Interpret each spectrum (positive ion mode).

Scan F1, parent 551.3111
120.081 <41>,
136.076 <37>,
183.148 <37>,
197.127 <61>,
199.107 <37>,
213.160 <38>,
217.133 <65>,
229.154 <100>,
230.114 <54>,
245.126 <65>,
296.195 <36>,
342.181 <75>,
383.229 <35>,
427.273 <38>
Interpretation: By mass alone: 120.081 C8H10N+. Commonly read as 120.081 (phenylalanine immonium), though other structures fit. RT = 5.4 min

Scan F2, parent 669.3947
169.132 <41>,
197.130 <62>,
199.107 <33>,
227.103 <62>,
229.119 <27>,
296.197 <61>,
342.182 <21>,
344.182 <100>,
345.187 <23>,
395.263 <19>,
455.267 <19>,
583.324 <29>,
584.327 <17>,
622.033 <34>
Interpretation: No annotation. RT = 5.4 min

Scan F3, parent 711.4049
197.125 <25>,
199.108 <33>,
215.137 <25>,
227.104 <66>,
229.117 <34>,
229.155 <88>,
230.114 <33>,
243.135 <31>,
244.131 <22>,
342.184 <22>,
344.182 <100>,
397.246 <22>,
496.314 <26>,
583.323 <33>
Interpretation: Unknown. RT = 5.5 min

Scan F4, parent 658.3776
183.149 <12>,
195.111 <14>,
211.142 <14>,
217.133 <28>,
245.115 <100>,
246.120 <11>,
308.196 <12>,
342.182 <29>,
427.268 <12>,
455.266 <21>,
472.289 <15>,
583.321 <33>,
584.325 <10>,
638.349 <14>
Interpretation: Unknown. RT = 5.6 min

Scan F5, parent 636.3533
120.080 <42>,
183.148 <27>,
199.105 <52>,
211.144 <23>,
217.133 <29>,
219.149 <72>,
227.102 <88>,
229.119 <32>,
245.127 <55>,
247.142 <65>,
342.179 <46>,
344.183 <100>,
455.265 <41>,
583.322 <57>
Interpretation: By mass alone: 120.080 C8H10N+. Commonly read as 120.080 (phenylalanine immonium), though other structures fit. RT = 5.7 min

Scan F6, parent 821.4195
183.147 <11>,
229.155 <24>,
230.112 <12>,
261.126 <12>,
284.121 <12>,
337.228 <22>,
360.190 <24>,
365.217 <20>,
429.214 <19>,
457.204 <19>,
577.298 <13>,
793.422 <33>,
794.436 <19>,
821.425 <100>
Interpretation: Losses from the precursor: CO to 793.422. RT = 5.7 min

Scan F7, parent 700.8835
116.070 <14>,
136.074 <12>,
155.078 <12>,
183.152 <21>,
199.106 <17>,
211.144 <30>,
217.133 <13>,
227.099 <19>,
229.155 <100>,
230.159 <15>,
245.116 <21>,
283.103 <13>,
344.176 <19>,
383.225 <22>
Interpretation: By mass alone: 116.070 C5H10NO2+. RT = 5.9 min

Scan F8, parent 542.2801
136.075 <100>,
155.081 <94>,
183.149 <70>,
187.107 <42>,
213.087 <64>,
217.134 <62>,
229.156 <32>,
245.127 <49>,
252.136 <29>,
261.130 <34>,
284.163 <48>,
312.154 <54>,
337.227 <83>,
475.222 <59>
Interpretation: No confident match or formula. RT = 5.9 min

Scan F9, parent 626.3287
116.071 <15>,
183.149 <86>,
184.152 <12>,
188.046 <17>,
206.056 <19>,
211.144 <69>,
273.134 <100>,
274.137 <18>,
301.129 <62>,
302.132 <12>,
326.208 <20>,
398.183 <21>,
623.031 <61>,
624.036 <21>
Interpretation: C31H44N7O7+; most likely C31H43N7O7 as [M+H]+. No structure assigned. RT = 6.0 min.
Assigned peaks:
- 116.071: C5H10NO2+
- 183.149: C10H19N2O+
- 206.056: C9H8N3O3+
- 211.144: C11H19N2O2+
- 398.183: C20H24N5O4+

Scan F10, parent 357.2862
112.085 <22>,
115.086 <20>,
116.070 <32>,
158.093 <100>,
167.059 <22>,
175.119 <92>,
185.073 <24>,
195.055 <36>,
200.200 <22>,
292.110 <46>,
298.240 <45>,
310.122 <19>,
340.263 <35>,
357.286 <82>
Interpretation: [M+H]+ of C18H36N4O3; probably Arg-C12:0, CCCCCCCCCCCC(=O)NC(CCCNC(=N)N)C(=O)O or a near isomer. RT = 6.0 min.
Assigned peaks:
- 112.085: C5H10N3+
- 115.086: C5H11N2O+
- 116.070: C5H10NO2+
- 175.119: C6H15N4O2+
- 200.200: C12H26NO+
- 357.286: C18H37N4O3+ (precursor)
Structure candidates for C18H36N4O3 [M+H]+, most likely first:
- Arg-C12:0, CCCCCCCCCCCC(=O)NC(CCCNC(=N)N)C(=O)O: 18%
- not listed: 82%

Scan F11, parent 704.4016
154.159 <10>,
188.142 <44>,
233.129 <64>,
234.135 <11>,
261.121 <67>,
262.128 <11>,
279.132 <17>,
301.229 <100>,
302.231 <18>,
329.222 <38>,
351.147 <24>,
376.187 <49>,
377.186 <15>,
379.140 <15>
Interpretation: C39H54N5O7+; most likely C39H53N5O7 as [M+H]+. No structure assigned. RT = 6.1 min.
Assigned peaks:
- 154.159: C10H20N+
- 188.142: C13H18N+
- 233.129: C13H17N2O2+
- 279.132: C14H19N2O4+
- 351.147: C24H19N2O+

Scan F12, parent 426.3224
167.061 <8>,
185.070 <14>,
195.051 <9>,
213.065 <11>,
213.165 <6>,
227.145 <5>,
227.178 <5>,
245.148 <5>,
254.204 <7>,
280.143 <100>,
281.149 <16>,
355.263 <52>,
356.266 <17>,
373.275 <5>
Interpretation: Ion formula probably C24H44NO5+. Much of the strong signal is not assigned to this ion. RT = 6.1 min

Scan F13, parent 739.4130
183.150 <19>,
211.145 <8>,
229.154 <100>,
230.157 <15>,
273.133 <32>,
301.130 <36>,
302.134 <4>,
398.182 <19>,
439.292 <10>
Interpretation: C37H55N8O8+; most likely C37H54N8O8 as [M+H]+. No structure assigned. Likely class: Carboxylic acids and derivatives. RT = 6.1 min.
Assigned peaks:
- 183.150: C10H19N2O+
- 229.154: C11H21N2O3+

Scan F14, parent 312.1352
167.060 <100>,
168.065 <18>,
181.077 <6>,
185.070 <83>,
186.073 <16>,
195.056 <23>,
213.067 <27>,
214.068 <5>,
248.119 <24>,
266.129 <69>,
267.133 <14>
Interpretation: Tentatively CC(C)C(NC(=O)c1cc2c(cn1)[nH]c1ccccc12)C(=O)O (C17H17N3O3, [M+H]+). RT = 6.1 min.
Assigned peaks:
- 167.060: C11H7N2+
- 185.070: C11H9N2O+
- 195.056: C12H7N2O+
- 266.129: C16H16N3O+
Structure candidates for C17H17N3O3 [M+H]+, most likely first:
- CC(C)C(NC(=O)c1cc2c(cn1)[nH]c1ccccc12)C(=O)O: 58%
- CC(C)C(NC(=O)c1nccc2c1[nH]c1ccccc12)C(=O)O (in silico): 5%
- not listed: 37%

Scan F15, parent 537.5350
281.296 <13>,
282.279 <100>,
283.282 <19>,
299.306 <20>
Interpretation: [M+H]+ of C34H68N2O2; a weak lead is N-[2-(hexadecanoylamino)ethyl]hexadecanamide, CCCCCCCCCCCCCCCC(=O)NCCNC(=O)CCCCCCCCCCCCCCC or something close to it. RT = 6.4 min.
Assigned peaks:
- 281.296: C18H37N2+
- 282.279: C18H36NO+
- 299.306: C18H39N2O+
Structure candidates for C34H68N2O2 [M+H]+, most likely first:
- N-[2-(hexadecanoylamino)ethyl]hexadecanamide, CCCCCCCCCCCCCCCC(=O)NCCNC(=O)CCCCCCCCCCCCCCC: 67%
- not listed: 33%

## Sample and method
Organism: Staphylococcus aureus
Instrument: impact
Run details: medium: CA-MHB; time: 4.0 h; method: positive polarity, MS2; strain: TCH1516
Dataset: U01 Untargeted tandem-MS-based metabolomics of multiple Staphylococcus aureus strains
